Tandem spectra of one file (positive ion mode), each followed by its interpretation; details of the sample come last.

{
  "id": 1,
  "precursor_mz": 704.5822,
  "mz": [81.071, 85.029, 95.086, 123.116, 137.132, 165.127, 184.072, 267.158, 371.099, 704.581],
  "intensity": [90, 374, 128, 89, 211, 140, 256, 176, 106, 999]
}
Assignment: Low-mass fragments fit 95.086 C7H11+, 85.029 C4H5O2+, 81.071 C6H9+. Retention time: 17.5 min.

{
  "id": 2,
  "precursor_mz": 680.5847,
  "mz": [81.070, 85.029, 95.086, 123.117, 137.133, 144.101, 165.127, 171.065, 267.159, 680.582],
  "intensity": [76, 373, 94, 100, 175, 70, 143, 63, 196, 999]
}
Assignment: Candidate ion formulas, none certain: C41H78NO6+ (score 0.46, explains 96%). Low-mass fragments fit 95.086 C7H11+, 85.029 C4H5O2+, 81.070 C6H9+. Retention time: 17.9 min.

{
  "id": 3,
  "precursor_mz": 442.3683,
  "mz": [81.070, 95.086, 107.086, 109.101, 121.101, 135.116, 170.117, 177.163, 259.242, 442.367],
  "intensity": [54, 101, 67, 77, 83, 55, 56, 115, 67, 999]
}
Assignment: Ion C29H48NO2+, likely [M+H]+ of C29H47NO2; structure open. Class: Prenol lipids. This scan alone may not settle the call. Confidence 0.78. Retention time: 17.6 min.
Peak assignments: 81.070: C6H9+; 95.086: C7H11+; 107.086: C8H11+; 109.101: C8H13+; 170.117: C9H16NO2+; 177.163: C13H21+; 259.242: C19H31+ loss of C10H17NO2; 442.367: precursor

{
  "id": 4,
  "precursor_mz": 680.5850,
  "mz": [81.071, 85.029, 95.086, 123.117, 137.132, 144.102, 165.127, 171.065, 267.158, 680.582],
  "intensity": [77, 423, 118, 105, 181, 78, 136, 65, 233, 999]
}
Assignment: Candidate ion formulas, none certain: C41H78NO6+ (score 0.39, explains 91%). Low-mass fragments fit 95.086 C7H11+, 85.029 C4H5O2+, 81.071 C6H9+. Retention time: 18.0 min.

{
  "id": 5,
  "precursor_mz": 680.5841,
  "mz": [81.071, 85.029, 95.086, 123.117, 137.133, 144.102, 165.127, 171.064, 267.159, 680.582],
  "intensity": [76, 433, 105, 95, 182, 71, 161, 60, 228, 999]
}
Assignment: Candidate ion formulas, none certain: C41H78NO6+ (score 0.46, explains 93%). Low-mass fragments fit 95.086 C7H11+, 85.029 C4H5O2+, 81.071 C6H9+. Retention time: 18.0 min.

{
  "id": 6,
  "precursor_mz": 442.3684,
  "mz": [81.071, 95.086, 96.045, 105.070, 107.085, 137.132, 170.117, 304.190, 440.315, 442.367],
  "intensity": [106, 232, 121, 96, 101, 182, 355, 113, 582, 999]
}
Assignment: Low-mass fragments fit 107.085 C8H11+, 105.070 C8H9+, 95.086 C7H11+, 81.071 C6H9+. Retention time: 17.5 min.

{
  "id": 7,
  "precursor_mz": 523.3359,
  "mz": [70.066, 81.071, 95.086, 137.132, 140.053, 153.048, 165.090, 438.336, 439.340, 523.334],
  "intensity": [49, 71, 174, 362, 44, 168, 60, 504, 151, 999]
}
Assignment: Low-mass fragments fit 95.086 C7H11+, 81.071 C6H9+, 70.066 C4H8N+. Retention time: 17.4 min.

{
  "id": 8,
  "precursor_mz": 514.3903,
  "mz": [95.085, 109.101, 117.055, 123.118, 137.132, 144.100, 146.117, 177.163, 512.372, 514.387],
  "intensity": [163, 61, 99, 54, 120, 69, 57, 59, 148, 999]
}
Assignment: Best ion formula, uncertain: C32H52NO4+. This scan alone may not settle the call. Confidence 0.76. Retention time: 17.7 min.
Peak assignments: 95.085: C7H11+; 109.101: C8H13+; 117.055: C5H9O3+; 146.117: C7H16NO2+; 177.163: C13H21+; 514.387: precursor

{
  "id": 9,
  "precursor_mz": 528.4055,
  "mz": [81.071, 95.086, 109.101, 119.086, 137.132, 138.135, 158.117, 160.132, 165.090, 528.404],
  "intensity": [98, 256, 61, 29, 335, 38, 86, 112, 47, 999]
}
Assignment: Best ion formula, uncertain: C33H54NO4+. Confidence 0.64. Retention time: 17.9 min.
Peak assignments: 81.071: C6H9+; 95.086: C7H11+; 109.101: C8H13+; 119.086: C9H11+; 158.117: C8H16NO2+; 160.132: C8H18NO2+; 165.090: C10H13O2+; 528.404: precursor

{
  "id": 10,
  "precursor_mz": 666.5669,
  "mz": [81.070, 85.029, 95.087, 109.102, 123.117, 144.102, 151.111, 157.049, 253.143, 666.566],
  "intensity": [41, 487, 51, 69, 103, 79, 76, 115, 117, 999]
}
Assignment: Best ion formula, uncertain: C40H76NO6+. This ion alone may not settle the call. Confidence 0.62. Retention time: 17.8 min.
Peak assignments: 81.070: C6H9+; 85.029: C4H5O2+; 95.087: C7H11+; 109.102: C8H13+; 144.102: C7H14NO2+; 151.111: C10H15O+; 157.049: C7H9O4+; 253.143: C14H21O4+; 666.566: precursor

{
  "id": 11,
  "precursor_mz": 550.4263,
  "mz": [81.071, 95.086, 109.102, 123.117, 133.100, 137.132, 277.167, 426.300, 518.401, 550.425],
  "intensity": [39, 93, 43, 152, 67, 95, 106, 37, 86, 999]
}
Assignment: Ion C36H56NO3+, likely [M+H]+ of C36H55NO3; structure open. This scan alone may not settle the call. Confidence 0.76. Retention time: 18.2 min.
Peak assignments: 81.071: C6H9+; 95.086: C7H11+; 109.102: C8H13+; 426.300: C27H40NO3+ loss of C9H16; 518.401: C35H52NO2+ loss of CH4O; 550.425: precursor

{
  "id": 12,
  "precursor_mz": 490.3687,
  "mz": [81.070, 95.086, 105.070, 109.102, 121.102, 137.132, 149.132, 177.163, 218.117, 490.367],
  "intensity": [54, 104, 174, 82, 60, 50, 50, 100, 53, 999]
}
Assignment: Best ion formula, uncertain: C33H48NO2+. Confidence 0.72. Retention time: 17.6 min.
Peak assignments: 81.070: C6H9+; 95.086: C7H11+; 105.070: C8H9+; 109.102: C8H13+; 149.132: C11H17+; 177.163: C13H21+; 218.117: C13H16NO2+; 490.367: precursor

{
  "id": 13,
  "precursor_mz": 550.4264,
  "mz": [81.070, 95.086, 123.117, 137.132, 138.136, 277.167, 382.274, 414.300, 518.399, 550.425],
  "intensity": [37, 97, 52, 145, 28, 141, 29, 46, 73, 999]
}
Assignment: Ion C36H56NO3+, likely [M+H]+ of C36H55NO3; structure open. Confidence 0.80. Retention time: 18.2 min.
Peak assignments: 81.070: C6H9+; 95.086: C7H11+; 382.274: C25H36NO2+ loss of C11H20O; 414.300: C26H40NO3+ loss of C10H16; 518.399: C35H52NO2+ loss of CH4O; 550.425: precursor

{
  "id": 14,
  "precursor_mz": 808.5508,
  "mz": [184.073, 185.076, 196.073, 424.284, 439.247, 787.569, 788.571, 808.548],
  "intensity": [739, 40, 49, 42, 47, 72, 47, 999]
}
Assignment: Best ion formula, uncertain: C45H79NO9P+. Retention time: 18.0 min.
Peak assignments: 184.073: C5H15NO4P+; 196.073: C6H15NO4P+; 808.548: precursor

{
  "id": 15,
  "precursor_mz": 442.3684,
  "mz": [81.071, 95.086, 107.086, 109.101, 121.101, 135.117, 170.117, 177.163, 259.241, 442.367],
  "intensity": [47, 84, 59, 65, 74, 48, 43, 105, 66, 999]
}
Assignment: Ion C29H48NO2+, likely [M+H]+ of C29H47NO2; structure open. Class: Prenol lipids. This scan alone may not settle the call. Confidence 0.78. Retention time: 17.7 min.
Peak assignments: 81.071: C6H9+; 95.086: C7H11+; 107.086: C8H11+; 109.101: C8H13+; 170.117: C9H16NO2+; 177.163: C13H21+; 259.241: C19H31+ loss of C10H17NO2; 442.367: precursor

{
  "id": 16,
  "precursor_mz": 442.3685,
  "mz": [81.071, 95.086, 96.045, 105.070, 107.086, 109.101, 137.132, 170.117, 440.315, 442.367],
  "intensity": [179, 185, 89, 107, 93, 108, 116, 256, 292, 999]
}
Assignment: Low-mass fragments fit 109.101 C8H13+, 107.086 C8H11+, 105.070 C8H9+, 95.086 C7H11+, 81.071 C6H9+. Retention time: 17.6 min.

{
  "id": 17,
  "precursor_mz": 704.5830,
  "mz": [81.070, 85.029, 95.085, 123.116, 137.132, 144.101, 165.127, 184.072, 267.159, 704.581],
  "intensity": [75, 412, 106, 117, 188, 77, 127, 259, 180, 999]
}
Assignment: Low-mass fragments fit 95.085 C7H11+, 85.029 C4H5O2+, 81.070 C6H9+. Retention time: 17.5 min.

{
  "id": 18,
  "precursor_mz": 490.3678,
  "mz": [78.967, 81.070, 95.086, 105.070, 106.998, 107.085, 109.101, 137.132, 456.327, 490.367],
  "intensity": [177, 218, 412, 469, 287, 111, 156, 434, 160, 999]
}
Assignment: Best ion formula, uncertain: C33H48NO2+. This scan alone may not settle the call. Confidence 0.71. Retention time: 17.5 min.
Peak assignments: 81.070: C6H9+; 95.086: C7H11+; 105.070: C8H9+; 107.085: C8H11+; 109.101: C8H13+; 456.327: C32H42NO+ loss of CH6O; 490.367: precursor

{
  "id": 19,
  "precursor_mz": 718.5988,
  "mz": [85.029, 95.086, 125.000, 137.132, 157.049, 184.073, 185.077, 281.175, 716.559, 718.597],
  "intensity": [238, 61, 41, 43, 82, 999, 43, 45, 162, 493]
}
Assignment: Low-mass fragments fit 95.086 C7H11+, 85.029 C4H5O2+. Retention time: 17.9 min.

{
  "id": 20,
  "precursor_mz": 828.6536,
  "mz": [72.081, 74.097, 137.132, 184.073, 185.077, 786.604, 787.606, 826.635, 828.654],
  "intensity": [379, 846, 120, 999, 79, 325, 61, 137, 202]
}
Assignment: Precursor loses C3H6 to 786.604. Low-mass fragments fit 74.097 C4H12N+, 72.081 C4H10N+. Retention time: 21.6 min.

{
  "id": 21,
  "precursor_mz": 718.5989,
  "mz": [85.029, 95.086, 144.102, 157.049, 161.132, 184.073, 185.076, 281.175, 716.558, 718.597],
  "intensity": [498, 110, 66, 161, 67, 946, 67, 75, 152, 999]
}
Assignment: Low-mass fragments fit 161.132 C12H17+, 95.086 C7H11+, 85.029 C4H5O2+. Retention time: 18.0 min.

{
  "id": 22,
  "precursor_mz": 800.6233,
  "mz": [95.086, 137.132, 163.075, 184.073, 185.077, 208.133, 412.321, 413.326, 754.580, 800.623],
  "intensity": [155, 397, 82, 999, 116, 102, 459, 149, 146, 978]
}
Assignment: Precursor loses C2H6O to 754.580. Low-mass fragments fit 95.086 C7H11+. Retention time: 21.6 min.

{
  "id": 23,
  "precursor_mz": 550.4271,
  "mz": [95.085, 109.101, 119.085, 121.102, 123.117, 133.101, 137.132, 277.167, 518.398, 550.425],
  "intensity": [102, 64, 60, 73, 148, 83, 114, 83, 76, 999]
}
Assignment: Ion C36H56NO3+, likely [M+H]+ of C36H55NO3; structure open. This scan alone may not settle the call. Confidence 0.74. Retention time: 18.2 min.
Peak assignments: 95.085: C7H11+; 109.101: C8H13+; 119.085: C9H11+; 518.398: C35H52NO2+ loss of CH4O; 550.425: precursor

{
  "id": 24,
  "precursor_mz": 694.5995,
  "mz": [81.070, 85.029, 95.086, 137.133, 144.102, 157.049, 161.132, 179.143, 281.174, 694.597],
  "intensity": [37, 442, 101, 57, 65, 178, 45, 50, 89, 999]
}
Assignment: Best ion formula, uncertain: C42H80NO6+. Confidence 0.56. Retention time: 18.2 min.
Peak assignments: 81.070: C6H9+; 85.029: C4H5O2+; 95.086: C7H11+; 157.049: C7H9O4+; 161.132: C12H17+; 179.143: C12H19O+; 281.174: C16H25O4+; 694.597: precursor

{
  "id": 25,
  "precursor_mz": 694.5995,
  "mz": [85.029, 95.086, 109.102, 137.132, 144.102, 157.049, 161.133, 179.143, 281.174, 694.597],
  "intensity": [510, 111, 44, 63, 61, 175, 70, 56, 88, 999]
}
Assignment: Best ion formula, uncertain: C42H80NO6+. Confidence 0.56. Retention time: 18.2 min.
Peak assignments: 85.029: C4H5O2+; 95.086: C7H11+; 109.102: C8H13+; 157.049: C7H9O4+; 161.133: C12H17+; 179.143: C12H19O+; 281.174: C16H25O4+; 694.597: precursor

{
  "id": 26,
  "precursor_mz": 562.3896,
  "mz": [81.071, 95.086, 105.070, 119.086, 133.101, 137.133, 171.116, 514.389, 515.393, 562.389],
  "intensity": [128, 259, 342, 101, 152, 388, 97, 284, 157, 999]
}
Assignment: Candidate ion formulas, none certain: C36H52NO4+ (score 0.54, explains 94%); C29H57NO7P+ (score 0.20, explains 100%). Under C36H52NO4+: main product ions: 171.116 C13H15+, 119.086 C9H11+, 105.070 C8H9+, 95.086 C7H11+, 81.071 C6H9+. Retention time: 17.7 min.

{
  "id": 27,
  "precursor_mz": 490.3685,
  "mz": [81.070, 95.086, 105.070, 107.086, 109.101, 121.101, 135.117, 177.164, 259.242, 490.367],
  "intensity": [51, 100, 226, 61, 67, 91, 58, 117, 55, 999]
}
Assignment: Best ion formula, uncertain: C33H48NO2+. Confidence 0.72. Retention time: 17.6 min.
Peak assignments: 81.070: C6H9+; 95.086: C7H11+; 105.070: C8H9+; 107.086: C8H11+; 109.101: C8H13+; 177.164: C13H21+; 259.242: C19H31+; 490.367: precursor

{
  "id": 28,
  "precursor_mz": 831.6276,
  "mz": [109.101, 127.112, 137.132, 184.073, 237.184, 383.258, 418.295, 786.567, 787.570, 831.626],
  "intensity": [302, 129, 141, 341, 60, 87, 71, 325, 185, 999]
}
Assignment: Precursor loses C2H7N to 786.567. Low-mass fragments fit 109.101 C8H13+. Retention time: 18.0 min.

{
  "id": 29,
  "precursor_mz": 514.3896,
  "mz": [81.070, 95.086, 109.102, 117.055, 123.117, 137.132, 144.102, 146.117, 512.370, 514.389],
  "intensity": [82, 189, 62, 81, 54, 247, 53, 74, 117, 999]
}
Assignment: Best ion formula, uncertain: C32H52NO4+. This scan alone may not settle the call. Confidence 0.82. Retention time: 17.7 min.
Peak assignments: 81.070: C6H9+; 95.086: C7H11+; 109.102: C8H13+; 117.055: C5H9O3+; 144.102: C7H14NO2+; 146.117: C7H16NO2+; 514.389: precursor

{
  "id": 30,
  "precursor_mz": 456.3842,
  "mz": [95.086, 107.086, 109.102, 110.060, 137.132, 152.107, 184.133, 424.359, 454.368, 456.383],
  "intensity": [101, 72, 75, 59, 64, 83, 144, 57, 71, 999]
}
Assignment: Ion C30H50NO2+, likely [M+H]+ of C30H49NO2; structure open. Class: Prenol lipids. Confidence 0.85. Retention time: 17.8 min.
Peak assignments: 95.086: C7H11+; 107.086: C8H11+; 109.102: C8H13+; 110.060: C6H8NO+; 152.107: C9H14NO+; 184.133: C10H18NO2+; 424.359: C29H46NO+ loss of CH4O; 456.383: precursor

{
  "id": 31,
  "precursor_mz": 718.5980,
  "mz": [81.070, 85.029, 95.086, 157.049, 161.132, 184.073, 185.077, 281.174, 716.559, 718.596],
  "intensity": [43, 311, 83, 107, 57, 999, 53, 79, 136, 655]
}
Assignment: Low-mass fragments fit 95.086 C7H11+, 85.029 C4H5O2+. Retention time: 17.9 min.

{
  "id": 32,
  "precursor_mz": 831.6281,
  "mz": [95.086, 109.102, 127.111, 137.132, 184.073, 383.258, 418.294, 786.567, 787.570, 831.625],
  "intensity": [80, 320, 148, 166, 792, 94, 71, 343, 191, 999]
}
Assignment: Precursor loses C2H7N to 786.567. Low-mass fragments fit 109.102 C8H13+, 95.086 C7H11+. Retention time: 18.0 min.

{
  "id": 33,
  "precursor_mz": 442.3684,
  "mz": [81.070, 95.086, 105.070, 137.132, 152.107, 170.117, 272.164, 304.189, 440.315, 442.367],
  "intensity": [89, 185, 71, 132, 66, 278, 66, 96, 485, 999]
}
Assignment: Low-mass fragments fit 105.070 C8H9+, 95.086 C7H11+, 81.070 C6H9+. Retention time: 17.5 min.

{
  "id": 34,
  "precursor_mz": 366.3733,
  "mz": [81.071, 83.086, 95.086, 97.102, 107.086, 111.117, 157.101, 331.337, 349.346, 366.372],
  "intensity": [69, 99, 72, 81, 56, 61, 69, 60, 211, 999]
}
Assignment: A weak lead: FA 24:1 amide, C24H47NO, [M+H]+. Confidence 0.55. Retention time: 18.0 min.
Peak assignments: 81.071: C6H9+; 83.086: C6H11+; 95.086: C7H11+; 97.102: C7H13+; 107.086: C8H11+; 111.117: C8H15+; 331.337: C24H43+ loss of H2O + NH3; 349.346: C24H45O+ loss of NH3; 366.372: precursor

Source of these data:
Source: Tethya (sponge)
Preparation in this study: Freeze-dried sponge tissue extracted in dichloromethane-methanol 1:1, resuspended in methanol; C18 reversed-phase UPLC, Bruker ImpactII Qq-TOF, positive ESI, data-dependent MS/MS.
Material: frozen sponge tissue
Setting: Solomon Islands
Method: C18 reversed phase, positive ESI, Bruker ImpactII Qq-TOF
Extract: dichloromethane-methanol (1:1)
Study: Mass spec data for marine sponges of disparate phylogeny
Keywords: Marine sponge, Natural products
